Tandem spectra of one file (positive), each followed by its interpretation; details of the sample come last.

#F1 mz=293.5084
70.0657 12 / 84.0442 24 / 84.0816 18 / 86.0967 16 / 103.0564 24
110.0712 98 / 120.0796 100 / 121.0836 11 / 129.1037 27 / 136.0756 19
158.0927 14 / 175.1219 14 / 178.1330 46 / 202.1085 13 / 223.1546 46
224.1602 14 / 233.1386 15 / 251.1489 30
Low-mass fragments fit 86.0967 C5H12N+, 84.0442 C4H6NO+, 70.0657 C4H8N+. Elutes at 2.6 min.

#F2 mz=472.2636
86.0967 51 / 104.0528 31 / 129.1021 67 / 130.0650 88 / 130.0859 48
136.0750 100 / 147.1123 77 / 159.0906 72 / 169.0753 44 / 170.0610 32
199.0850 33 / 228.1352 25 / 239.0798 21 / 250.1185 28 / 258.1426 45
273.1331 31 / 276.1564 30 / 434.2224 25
Low-mass fragments fit 130.0650 C9H8N+, 86.0967 C5H12N+. Elutes at 2.8 min.

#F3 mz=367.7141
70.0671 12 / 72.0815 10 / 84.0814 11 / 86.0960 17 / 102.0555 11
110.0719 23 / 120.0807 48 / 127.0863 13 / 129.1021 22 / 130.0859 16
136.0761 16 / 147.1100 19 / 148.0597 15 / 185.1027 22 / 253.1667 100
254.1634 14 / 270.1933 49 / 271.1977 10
Low-mass fragments fit 102.0555 C4H8NO2+, 86.0960 C5H12N+, 84.0814 C5H10N+. Elutes at 3.1 min.

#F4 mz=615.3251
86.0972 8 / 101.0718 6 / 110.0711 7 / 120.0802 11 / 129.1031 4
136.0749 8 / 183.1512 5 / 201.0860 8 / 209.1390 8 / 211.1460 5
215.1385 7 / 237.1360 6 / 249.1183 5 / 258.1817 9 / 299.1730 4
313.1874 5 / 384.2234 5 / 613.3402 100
Low-mass fragments fit 110.0711 C5H8N3+. Elutes at 3.4 min.

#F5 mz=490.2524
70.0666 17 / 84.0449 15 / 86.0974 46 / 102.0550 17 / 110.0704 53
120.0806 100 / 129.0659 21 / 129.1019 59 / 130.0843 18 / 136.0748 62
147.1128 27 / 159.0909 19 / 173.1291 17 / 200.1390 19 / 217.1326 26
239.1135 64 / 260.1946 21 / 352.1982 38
Low-mass fragments fit 159.0909 C10H11N2+, 129.0659 C5H9N2O2+, 110.0704 C5H8N3+, 102.0550 C4H8NO2+, 84.0449 C4H6NO+. Elutes at 3.4 min.

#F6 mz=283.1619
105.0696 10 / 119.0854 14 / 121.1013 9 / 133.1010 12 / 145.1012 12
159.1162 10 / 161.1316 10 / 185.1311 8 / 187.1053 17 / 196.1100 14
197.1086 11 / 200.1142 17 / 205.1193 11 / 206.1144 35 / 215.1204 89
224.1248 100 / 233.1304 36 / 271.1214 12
Not annotated. Elutes at 4.8 min.

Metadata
Species: Mus musculus
Instrument: impact
Study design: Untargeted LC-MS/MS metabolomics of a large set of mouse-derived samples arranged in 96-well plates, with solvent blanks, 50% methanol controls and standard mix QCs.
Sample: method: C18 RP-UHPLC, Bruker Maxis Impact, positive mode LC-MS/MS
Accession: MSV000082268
